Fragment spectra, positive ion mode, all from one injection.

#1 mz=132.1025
big peaks, above 50% of base peak: 86.0966 [C5H12N+ (CH2O2 lost)]
small peaks, below 15%: 55.0526; 56.9652; 69.0700 [C5H9+ (CH5NO2 lost)]; 71.0719; 72.0436 [C3H6NO+ (C3H8O lost)]; 87.0987; 88.0119; 90.9774; 118.9854
-> Ion C6H14NO2+, likely [M+H]+ of C6H13NO2; structure open. A better scan would help confirm this. tR 683 s.
Ranked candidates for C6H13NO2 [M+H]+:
- Leucine, CC(C)CC(N)C(=O)O (0.45)
- Isoleucine, CCC(C)C(N)C(=O)O (0.09)
- other (0.46)

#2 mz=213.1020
big peaks, above 50% of base peak: 167.0602 [C11H7N2+ (C2H6O lost)]; 213.1030 [C13H13N2O+ (precursor)]
mid-size peaks, 15-50%: 93.0574 [C6H7N+•]; 140.0484; 166.0525 [C11H6N2+•]; 169.0764 [C11H9N2+ (C2H4O lost)]; 170.0844 [C11H10N2+•]; 195.0565; 198.0773
small peaks, below 15%: 70.0637; 84.9592; 86.0995; 113.0391 [C9H5+ (C4H8N2O lost)]; 115.0537 [C9H7+ (C4H6N2O lost)]; 125.0736; 140.8778; 141.0533; 144.0669; 144.0815 [C10H10N+ (C3H3NO lost)]; 159.0691 [C10H9NO+•]; 168.0663; 169.0515 [C11H7NO+•]; 173.0614; 184.1506; 185.0704 [C11H9N2O+ (C2H4 lost)]; 194.0722; 199.0822
-> Ion C13H13N2O+, likely [M+H]+ of C13H12N2O; structure open. tR 683 s.
Ranked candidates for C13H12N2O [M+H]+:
- Harmine, COc1ccc2c(c1)[nH]c1c(C)nccc12 (0.20)
- 6-Methoxyharman, COc1ccc2[nH]c3c(C)nccc3c2c1 (0.20)
- 7-methoxy-1-methyl-2H-pyrido[3,4-b]indole, COc1ccc2c3cc[nH]c(C)c-3nc2c1 (0.08)
- other (0.52)

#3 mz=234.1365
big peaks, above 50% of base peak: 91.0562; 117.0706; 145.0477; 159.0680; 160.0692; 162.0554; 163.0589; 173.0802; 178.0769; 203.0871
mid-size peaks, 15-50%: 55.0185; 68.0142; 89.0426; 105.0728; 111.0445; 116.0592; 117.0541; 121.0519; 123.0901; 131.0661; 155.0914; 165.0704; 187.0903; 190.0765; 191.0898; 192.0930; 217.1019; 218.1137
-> No confident formula. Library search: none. tR 684 s.

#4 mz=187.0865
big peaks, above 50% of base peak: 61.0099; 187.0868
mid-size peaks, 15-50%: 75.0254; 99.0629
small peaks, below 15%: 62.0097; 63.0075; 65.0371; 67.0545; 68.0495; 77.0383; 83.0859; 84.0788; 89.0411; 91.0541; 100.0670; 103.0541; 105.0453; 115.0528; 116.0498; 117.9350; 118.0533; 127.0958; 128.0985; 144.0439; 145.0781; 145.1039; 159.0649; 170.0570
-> Best ion formula, uncertain: C11H11N2O+. Much of the strong signal is not assigned to this ion. tR 685 s.

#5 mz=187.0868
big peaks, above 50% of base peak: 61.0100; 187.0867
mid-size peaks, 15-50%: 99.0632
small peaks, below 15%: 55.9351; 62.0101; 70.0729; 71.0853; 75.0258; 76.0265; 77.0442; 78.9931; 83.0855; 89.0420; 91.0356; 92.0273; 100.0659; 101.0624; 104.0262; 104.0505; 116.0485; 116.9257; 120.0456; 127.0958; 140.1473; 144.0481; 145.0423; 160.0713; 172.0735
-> Best ion formula, uncertain: C11H11N2O+. Much of the strong signal is not assigned to this ion. tR 685 s.

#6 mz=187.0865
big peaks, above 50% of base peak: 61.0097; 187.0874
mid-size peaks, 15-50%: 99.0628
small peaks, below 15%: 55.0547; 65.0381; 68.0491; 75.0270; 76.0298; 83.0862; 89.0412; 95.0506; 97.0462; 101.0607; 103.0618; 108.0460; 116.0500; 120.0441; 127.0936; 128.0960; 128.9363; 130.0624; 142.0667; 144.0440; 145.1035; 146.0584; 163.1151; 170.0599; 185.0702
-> Best ion formula, uncertain: C11H11N2O+. Much of the strong signal is not assigned to this ion. tR 686 s.

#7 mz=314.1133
big peaks, above 50% of base peak: 167.0612 [C11H7N2+ (C5H9NO4 lost)]
mid-size peaks, 15-50%: 140.0481; 168.0644; 185.0720 [C11H9N2O+ (C5H7NO3 lost)]; 195.0536 [C9H9NO4+•]; 213.0646
small peaks, below 15%: 90.9775; 101.0056; 120.9526; 133.0535; 136.1102; 140.9356; 141.0508; 152.9462; 166.0543; 181.0820; 184.0829; 185.1064; 214.0627; 250.0936; 251.0977; 252.1144 [C15H14N3O+ (CH2O3 lost)]; 269.1125; 270.1067; 272.1145; 296.0973
-> Ion C16H16N3O4+, likely [M+H]+ of C16H15N3O4; structure open. A better scan would help confirm this. tR 686 s.
Ranked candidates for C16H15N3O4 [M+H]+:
- CC(O)C(NC(=O)c1cc2c(cn1)[nH]c1ccccc12)C(=O)O (0.13)
- other (0.87)

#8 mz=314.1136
big peaks, above 50% of base peak: 140.0503 [C10H6N+ (C6H10N2O4 lost)]; 167.0607 [C11H7N2+ (C5H9NO4 lost)]
mid-size peaks, 15-50%: 213.0687; 268.1084 [C15H14N3O2+ (CH2O2 lost)]; 296.1063
small peaks, below 15%: 69.0704 [C5H9+]; 70.0651; 87.9917; 119.0259; 123.1167; 127.0757 [C7H11O2+ (C9H5N3O2 lost)]; 140.8996; 141.0518; 141.0876; 166.0540; 168.0636; 169.0833; 183.1208; 185.0724; 195.0553 [C12H7N2O+ (C4H9NO3 lost)]; 218.9634; 250.0931; 253.0645; 269.1169; 270.0848; 296.9158; 314.1137 [C16H16N3O4+ (precursor)]
-> Ion C16H16N3O4+, likely [M+H]+ of C16H15N3O4; structure open. A better scan would help confirm this. tR 687 s.
Ranked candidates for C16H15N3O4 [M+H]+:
- CC(O)C(NC(=O)c1cc2c(cn1)[nH]c1ccccc12)C(=O)O (0.13)
- other (0.87)

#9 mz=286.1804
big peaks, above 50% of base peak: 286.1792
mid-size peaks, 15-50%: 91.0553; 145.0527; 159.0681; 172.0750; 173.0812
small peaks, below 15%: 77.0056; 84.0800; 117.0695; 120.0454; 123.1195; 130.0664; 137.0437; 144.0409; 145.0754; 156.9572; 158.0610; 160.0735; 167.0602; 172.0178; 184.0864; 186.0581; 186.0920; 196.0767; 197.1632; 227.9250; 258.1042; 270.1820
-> Ion C18H24NO2+, likely [M+H]+ of C18H23NO2; structure open. tR 687 s.

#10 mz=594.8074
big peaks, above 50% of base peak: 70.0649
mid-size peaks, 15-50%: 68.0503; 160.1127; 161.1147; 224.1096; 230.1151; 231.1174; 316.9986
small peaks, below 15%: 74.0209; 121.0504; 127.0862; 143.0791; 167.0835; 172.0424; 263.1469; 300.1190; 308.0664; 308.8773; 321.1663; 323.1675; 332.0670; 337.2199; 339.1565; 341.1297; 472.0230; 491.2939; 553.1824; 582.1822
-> Fragments with one fitting formula: 160.1127 C11H14N+, 70.0649 C4H8N+. Often a marker: 70.0649 (proline immonium); isomers are possible. No confident formula. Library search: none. tR 688 s.

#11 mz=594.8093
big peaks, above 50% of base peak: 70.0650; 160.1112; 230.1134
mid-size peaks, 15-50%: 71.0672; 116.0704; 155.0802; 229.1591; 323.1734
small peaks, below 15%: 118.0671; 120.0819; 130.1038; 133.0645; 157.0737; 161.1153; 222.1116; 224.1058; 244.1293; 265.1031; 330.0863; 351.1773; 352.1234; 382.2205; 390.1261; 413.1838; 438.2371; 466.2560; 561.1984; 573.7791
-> Fragments with one fitting formula: 116.0704 C5H10NO2+, 70.0650 C4H8N+. Often a marker: 70.0650 (proline immonium); isomers are possible. No confident formula. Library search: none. tR 688 s.

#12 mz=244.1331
big peaks, above 50% of base peak: 244.1325 [C15H18NO2+ (precursor)]
mid-size peaks, 15-50%: 57.0690 [C4H9+ (C11H9NO2 lost)]; 89.0373; 130.0653 [C9H8N+ (C6H10O2 lost)]; 132.0446 [C8H6NO+ (C7H12O lost)]; 158.0600 [C10H8NO+ (C5H10O lost)]; 159.0672 [C10H9NO+•]; 162.0551 [C9H8NO2+ (C6H10 lost)]; 172.0768 [C11H10NO+ (C4H8O lost)]; 174.0542; 216.1019 [C13H14NO2+ (C2H4 lost)]
small peaks, below 15%: 55.0529; 70.0641; 77.0381 [C6H5+ (C9H13NO2 lost)]; 83.0851 [C6H11+ (C9H7NO2 lost)]; 91.0522; 103.0537 [C8H7+ (C7H11NO2 lost)]; 116.0497 [C8H6N+ (C7H12O2 lost)]; 120.0821; 144.0434; 146.0576; 154.0645 [C11H8N+ (C4H10O2 lost)]; 170.0977; 173.0810; 175.0624 [C10H9NO2+•]; 183.0688 [C12H9NO+•]; 197.0870; 198.0880
-> Ion C15H18NO2+, likely [M+H]+ of C15H17NO2; structure open. tR 689 s.

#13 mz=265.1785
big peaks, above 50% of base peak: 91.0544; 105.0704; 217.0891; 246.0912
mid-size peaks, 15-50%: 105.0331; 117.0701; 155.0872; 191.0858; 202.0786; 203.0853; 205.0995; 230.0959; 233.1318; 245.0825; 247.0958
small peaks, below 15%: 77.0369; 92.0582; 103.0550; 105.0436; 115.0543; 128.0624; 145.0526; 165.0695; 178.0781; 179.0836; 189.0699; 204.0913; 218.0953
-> Ion formula C19H22N+; adduct and structure open. The selected precursor is its M+1 isotope peak. tR 690 s.

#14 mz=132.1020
big peaks, above 50% of base peak: 86.0958 [C5H12N+ (CH2O2 lost)]
mid-size peaks, 15-50%: 56.0478; 87.0981
small peaks, below 15%: 58.0721; 67.0520; 69.0701 [C5H9+ (CH5NO2 lost)]; 88.0154; 118.9803
-> Likely Isoleucine, CCC(C)C(N)C(=O)O or a close isomer (C6H13NO2, [M+H]+). A better scan would help confirm this. tR 690 s.
Ranked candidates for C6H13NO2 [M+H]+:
- Isoleucine, CCC(C)C(N)C(=O)O (0.78)
- other (0.22)

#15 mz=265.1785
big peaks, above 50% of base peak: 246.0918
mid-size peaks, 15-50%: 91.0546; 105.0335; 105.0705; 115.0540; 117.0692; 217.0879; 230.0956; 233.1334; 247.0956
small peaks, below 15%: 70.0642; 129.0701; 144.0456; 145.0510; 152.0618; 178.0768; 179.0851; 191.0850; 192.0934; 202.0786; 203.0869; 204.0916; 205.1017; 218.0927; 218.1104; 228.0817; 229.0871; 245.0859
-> Ion formula C19H22N+; adduct and structure open. The selected precursor is its M+1 isotope peak. tR 691 s.

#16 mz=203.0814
big peaks, above 50% of base peak: 185.0714 [C11H9N2O+ (H2O lost)]
mid-size peaks, 15-50%: 203.0824 [C11H11N2O2+ (precursor)]
small peaks, below 15%: 75.0448 [C3H7O2+ (C8H4N2 lost)]; 81.0437; 82.0281 [C4H4NO+ (C7H7NO lost)]; 94.0659 [C6H8N+ (C5H3NO2 lost)]; 100.0783; 103.0549 [C8H7+ (C3H4N2O2 lost)]; 106.0435; 123.1193; 128.0497; 129.0571; 130.0307; 130.0668; 135.0040; 155.0588; 159.0647; 167.0598 [C11H7N2+ (2 H2O lost)]; 175.0493; 184.0630; 185.0980; 186.0721; 187.0647
-> [M+H]+ of C11H10N2O2, probably Vasicinone, O=c1c2ccccc2nc2n1CCC2O. A better scan would help confirm this. tR 691 s.
Ranked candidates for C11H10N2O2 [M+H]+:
- Vasicinone, O=c1c2ccccc2nc2n1CCC2O (0.81)
- other (0.19)

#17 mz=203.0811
big peaks, above 50% of base peak: 185.0714 [C11H9N2O+ (H2O lost)]
mid-size peaks, 15-50%: 186.0753; 203.0823 [C11H11N2O2+ (precursor)]
small peaks, below 15%: 51.0221; 69.0689; 72.9860; 77.0384; 82.0283 [C4H4NO+ (C7H7NO lost)]; 88.9911; 95.0644; 95.0859; 102.0335; 102.0966; 129.0562; 130.0651 [C9H8N+ (C2H3NO2 lost)]; 140.0508; 146.0596; 149.1354; 155.0607; 158.0767; 162.9731
-> [M+H]+ of C11H10N2O2, probably Vasicinone, O=c1c2ccccc2nc2n1CCC2O. A better scan would help confirm this. tR 692 s.
Ranked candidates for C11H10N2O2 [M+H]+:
- Vasicinone, O=c1c2ccccc2nc2n1CCC2O (0.81)
- other (0.19)

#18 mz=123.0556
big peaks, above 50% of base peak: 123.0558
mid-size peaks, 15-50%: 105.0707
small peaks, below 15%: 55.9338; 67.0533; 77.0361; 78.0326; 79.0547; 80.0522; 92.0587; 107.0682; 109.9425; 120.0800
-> Ion formula C6H7N2O+; adduct and structure open. A better scan would help confirm this. tR 692 s.

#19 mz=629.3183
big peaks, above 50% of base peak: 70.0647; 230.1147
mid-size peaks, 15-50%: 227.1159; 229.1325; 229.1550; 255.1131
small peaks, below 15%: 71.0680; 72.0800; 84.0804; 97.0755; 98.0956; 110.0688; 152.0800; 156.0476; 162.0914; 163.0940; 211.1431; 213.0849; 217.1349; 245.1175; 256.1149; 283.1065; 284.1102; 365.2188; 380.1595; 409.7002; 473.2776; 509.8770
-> Fragments with one fitting formula: 84.0804 C5H10N+, 70.0647 C4H8N+. Often a marker: 70.0647 (proline immonium); isomers are possible. No confident formula. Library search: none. tR 692 s.

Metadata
Organism: Pseudomonas aeruginosa
Instrument: timsTOF Pro
Time: grown to OD600 about 2
Strain: isolate MHH17704
Extract: methanol
Medium: LB medium
Method: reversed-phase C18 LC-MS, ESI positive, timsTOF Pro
Material: bacterial cell pellet
Data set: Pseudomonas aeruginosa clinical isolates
Tags: Pseudomonas aeruginosa
